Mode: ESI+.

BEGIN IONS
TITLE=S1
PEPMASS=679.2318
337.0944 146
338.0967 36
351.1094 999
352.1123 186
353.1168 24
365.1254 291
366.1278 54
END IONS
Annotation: Tentative formulas, best first: C32H39O16+ 0.14. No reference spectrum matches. Retention 6.4 min.

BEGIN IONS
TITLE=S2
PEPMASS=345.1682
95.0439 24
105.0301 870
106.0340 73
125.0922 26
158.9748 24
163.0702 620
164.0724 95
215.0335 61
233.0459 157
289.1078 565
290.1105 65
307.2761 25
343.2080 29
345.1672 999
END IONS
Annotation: No confident formula. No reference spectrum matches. Retention 6.5 min.

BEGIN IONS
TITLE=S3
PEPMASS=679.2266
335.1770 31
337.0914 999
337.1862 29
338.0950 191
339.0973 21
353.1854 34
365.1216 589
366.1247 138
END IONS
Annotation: Tentative formulas, best first: C32H39O16+ 0.53. The first would be C32H38O16 as [M+H]+. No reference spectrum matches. Retention 6.6 min.

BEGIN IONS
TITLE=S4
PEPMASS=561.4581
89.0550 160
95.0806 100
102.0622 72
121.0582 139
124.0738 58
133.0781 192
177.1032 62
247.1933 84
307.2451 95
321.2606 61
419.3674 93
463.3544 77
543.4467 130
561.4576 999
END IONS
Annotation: Losses from the precursor: H2O to 543.4467. No confident formula. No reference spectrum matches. Retention 6.9 min.

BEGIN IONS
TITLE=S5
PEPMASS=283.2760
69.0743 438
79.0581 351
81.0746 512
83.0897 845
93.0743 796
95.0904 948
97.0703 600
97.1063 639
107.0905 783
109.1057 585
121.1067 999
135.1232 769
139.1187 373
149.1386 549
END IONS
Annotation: No confident formula. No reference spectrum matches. Retention 7.2 min.

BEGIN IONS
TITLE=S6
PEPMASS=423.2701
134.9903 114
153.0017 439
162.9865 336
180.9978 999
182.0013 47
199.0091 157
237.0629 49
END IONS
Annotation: Tentative formulas, best first: C23H39N2O3S+ 0.14. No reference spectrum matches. Retention 7.5 min.

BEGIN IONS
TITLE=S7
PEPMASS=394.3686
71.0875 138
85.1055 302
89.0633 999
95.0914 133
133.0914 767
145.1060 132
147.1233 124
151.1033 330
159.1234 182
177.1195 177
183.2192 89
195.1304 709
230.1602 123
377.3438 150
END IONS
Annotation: Losses from the precursor: NH3 to 377.3438. By mass alone: 71.0875 C5H11+. No confident formula. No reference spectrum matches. Retention 7.6 min.

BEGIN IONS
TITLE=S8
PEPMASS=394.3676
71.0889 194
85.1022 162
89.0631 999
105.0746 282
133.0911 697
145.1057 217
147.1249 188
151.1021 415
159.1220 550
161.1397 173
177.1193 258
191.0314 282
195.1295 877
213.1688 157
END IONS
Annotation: By mass alone: 161.1397 C6H17N4O+, 147.1249 C5H15N4O+, 85.1022 C6H13+. No confident formula. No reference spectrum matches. Retention 7.6 min.

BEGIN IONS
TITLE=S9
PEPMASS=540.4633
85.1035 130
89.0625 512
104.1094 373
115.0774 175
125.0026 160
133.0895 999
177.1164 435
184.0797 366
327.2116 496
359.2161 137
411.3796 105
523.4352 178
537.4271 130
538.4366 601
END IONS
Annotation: Best ion formula, uncertain: C32H62NO5+. This scan alone may not settle the call. Some main peaks are unassigned, so the spectrum may be mixed. Retention 8.0 min.

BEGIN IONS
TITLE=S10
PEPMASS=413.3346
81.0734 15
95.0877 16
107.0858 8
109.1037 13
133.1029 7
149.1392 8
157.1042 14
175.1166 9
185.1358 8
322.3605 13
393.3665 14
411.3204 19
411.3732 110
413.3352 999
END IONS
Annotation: By mass alone: 149.1392 C5H17N4O+, 95.0877 C7H11+. No confident formula. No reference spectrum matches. Retention 8.0 min.

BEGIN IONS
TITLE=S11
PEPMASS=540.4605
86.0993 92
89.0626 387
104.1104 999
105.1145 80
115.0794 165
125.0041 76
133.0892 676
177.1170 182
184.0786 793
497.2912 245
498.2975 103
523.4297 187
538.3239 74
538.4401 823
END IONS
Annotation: Best ion formula, uncertain: C32H62NO5+. This scan alone may not settle the call. Some main peaks are unassigned, so the spectrum may be mixed. Retention 8.1 min.

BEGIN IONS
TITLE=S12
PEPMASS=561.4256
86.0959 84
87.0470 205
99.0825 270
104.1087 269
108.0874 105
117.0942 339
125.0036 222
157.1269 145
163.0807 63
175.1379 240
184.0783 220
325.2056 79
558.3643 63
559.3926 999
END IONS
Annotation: By mass alone: 104.1087 C5H14NO+, 99.0825 C6H11O+, 86.0959 C5H12N+. Possible markers: 104.1087 (choline). No confident formula. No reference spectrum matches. Retention 8.2 min.

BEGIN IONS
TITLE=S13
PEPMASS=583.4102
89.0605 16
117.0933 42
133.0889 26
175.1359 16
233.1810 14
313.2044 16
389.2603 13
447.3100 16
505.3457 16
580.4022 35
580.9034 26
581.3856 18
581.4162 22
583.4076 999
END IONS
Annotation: By mass alone: 117.0933 C6H13O2+, 89.0605 C4H9O2+. Possible markers: 89.0605 (polyethylene glycol unit). No confident formula. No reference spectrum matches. Retention 8.2 min.

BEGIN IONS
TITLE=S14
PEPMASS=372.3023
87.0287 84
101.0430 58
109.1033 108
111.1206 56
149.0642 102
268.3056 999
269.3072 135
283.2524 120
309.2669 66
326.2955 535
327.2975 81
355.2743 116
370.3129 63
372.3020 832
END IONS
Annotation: Losses from the precursor: NH3 to 355.2743, CH2O2 to 326.2955. By mass alone: 109.1033 C8H13+. No confident formula. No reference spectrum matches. Retention 8.2 min.

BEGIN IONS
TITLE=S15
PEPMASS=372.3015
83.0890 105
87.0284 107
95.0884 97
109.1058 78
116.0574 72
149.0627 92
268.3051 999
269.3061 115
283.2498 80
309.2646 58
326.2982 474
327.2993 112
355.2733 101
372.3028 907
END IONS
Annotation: Losses from the precursor: NH3 to 355.2733, CH2O2 to 326.2982. No confident formula. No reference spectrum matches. Retention 8.2 min.

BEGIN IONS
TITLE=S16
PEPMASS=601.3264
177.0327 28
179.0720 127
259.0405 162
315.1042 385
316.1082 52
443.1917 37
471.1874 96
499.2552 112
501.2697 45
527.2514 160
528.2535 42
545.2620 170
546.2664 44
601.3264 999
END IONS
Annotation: Losses from the precursor: C4H8 to 545.2620. Tentative formulas, best first: C30H49O12+ 0.35. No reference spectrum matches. Retention 8.3 min.

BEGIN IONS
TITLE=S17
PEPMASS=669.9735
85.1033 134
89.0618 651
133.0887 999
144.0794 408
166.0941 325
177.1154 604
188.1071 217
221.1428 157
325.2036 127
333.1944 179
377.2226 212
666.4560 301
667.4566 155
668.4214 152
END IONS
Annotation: By mass alone: 89.0618 C4H9O2+, 85.1033 C6H13+. Possible markers: 89.0618 (polyethylene glycol unit). No confident formula. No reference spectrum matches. Retention 8.4 min.

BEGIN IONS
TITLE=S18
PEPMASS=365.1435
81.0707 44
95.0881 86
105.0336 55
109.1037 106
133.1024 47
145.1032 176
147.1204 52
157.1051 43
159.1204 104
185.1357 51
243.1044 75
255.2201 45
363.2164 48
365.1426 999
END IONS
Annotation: By mass alone: 81.0707 C6H9+. No confident formula. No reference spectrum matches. Retention 8.7 min.

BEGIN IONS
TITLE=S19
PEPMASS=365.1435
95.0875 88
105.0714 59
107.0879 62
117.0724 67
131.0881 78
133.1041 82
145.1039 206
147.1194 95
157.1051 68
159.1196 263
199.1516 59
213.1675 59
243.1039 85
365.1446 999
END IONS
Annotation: By mass alone: 95.0875 C7H11+. Tentative formulas, best first: C19H25O5S+ 0.44. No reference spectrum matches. Retention 8.8 min.

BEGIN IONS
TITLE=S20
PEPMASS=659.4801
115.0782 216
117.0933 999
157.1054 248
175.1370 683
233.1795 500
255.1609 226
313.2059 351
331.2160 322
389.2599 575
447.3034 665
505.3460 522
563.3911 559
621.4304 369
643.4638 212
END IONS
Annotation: By mass alone: 117.0933 C6H13O2+. No confident formula. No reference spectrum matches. Retention 8.8 min.

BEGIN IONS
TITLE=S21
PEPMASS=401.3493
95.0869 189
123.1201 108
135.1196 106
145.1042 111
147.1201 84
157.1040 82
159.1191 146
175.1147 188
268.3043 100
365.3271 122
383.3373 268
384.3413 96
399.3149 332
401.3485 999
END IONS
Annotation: Losses from the precursor: H2O to 383.3373, 2 H2O to 365.3271. By mass alone: 95.0869 C7H11+. No confident formula. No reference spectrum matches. Retention 9.0 min.

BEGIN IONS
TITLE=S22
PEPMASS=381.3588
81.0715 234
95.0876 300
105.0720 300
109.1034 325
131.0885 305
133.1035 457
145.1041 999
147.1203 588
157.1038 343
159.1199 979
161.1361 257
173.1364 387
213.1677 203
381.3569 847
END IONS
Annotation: By mass alone: 109.1034 C8H13+, 95.0876 C7H11+, 81.0715 C6H9+. No confident formula. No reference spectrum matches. Retention 9.0 min.

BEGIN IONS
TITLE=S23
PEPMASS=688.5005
117.0924 999 C6H13O2+
157.1244 234 C9H17O2+
175.1365 866
233.1785 635
313.2007 343 C17H29O5+
389.2588 724 C20H37O7+
447.3012 579 C23H43O8+
505.3469 597
563.3870 374 C29H55O10+ loss of C8H15N
621.4326 328 C36H61O8+ loss of CH9NO2
679.4707 290
686.4626 545
686.9660 274
688.5075 234 C37H70NO10+ precursor
END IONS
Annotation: Best ion formula, uncertain: C37H70NO10+. Another ion of the same compound would help confirm this. Retention 9.0 min.

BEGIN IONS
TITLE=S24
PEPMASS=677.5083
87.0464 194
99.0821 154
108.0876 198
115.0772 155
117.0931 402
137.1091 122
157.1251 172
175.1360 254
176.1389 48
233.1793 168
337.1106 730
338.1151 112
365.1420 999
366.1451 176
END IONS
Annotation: Best ion formula, uncertain: C37H70N2NaO7+. This scan alone may not settle the call. Retention 9.0 min.

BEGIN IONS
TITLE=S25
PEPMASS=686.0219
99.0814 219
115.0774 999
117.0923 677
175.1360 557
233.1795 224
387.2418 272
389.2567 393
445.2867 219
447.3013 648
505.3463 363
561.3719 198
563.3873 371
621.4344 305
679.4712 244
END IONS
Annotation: By mass alone: 115.0774 C6H11O2+. No confident formula. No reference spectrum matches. Retention 9.1 min.

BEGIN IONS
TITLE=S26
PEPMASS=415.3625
81.0713 62 C6H9+
95.0887 78
109.1031 69 C8H13+
123.1190 68 C9H15+
145.1034 83 C11H13+
147.1168 76 C11H15+
159.1193 80 C12H15+
161.0978 59 C11H13O+
175.1129 136 C12H15O+
253.1997 80
379.3416 170 C28H43+ loss of 2 H2O
397.3511 197 C28H45O+ loss of H2O
398.3573 89
415.3636 999 C28H47O2+ precursor
END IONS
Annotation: Likely formula C28H46O2 ([M+H]+, ion C28H47O2+). Retention 9.2 min.
Ranked candidates for C28H46O2 [M+H]+: CC(C)C(C)CCC(C)C1CCC2C3C(C=O)=C4CC(O)CCC4(C)C3CCC12C (0.14) | 7-Ketocampesterol, CC(C)C(C)CCC(C)C1CCC2C3C(=O)C=C4CC(O)CCC4(C)C3CCC12C (0.08) | CC(CCCC(C)(C)C)C1CCC2C3C(=O)C=C4CC(O)CCC4(C)C3CCC12C (0.05) | CCC(CCCC1CCC2C3C(=O)C=C4CC(O)CCC4(C)C3CCC12C)C(C)C (0.05) | other (0.68)

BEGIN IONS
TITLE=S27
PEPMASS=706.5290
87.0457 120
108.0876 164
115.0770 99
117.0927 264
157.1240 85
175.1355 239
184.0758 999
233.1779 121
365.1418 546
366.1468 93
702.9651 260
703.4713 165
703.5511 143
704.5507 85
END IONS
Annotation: By mass alone: 87.0457 C4H7O2+. No confident formula. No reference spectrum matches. Retention 9.2 min.

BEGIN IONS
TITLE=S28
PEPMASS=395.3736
95.0868 224 C7H11+
105.0715 277 C8H9+
109.1031 191 C8H13+
131.0878 275 C10H11+
133.1031 438 C10H13+
145.1032 999 C11H13+
147.1190 528 C11H15+
157.1033 216 C12H13+
159.1193 924 C12H15+
161.1339 227 C12H17+
173.1346 258 C13H17+
199.1510 247 C15H19+ loss of C14H28
213.1660 190 C16H21+ loss of C13H26
395.3735 843 C29H47+ precursor
END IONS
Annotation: Best ion formula, uncertain: C29H47+. Likely class: Steroids and steroid derivatives. This scan alone may not settle the call. Retention 9.2 min.
Ranked candidates: Ikshusterol, CCC(CCC(C)C1CCC2C3C(O)C=C4CC(O)CCC4(C)C3CCC12C)C(C)C as [M+H-2H2O]+ (0.15) | Stigmast-4-ene-3,6-diol, CCC(CCC(C)C1CCC2C3CC(O)C4=CC(O)CCC4(C)C3CCC12C)C(C)C as [M+H-2H2O]+ (0.04) | CCC(CCC(C)C1CCC2C3C=CC4=CC=CCC4(C)C3CCC12C)C(C)C as [M+H]+ (0.03) | other (0.78)

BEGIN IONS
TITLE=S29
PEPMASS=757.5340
117.0928 35 C6H13O2+
157.1060 14
175.1346 39
186.1265 18
233.1763 21
389.2568 38
445.2398 27
447.2990 51
505.3408 39
563.3884 35
621.4269 30
679.4731 25
737.5142 25
757.5328 999 C42H75N2NaO6P+ precursor
END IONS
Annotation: Best ion formula, uncertain: C42H75N2NaO6P+. Another ion of the same compound would help confirm this. Retention 9.4 min.

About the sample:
Sample origin: Homo sapiens
Mass spectrometer: maXis
Preparation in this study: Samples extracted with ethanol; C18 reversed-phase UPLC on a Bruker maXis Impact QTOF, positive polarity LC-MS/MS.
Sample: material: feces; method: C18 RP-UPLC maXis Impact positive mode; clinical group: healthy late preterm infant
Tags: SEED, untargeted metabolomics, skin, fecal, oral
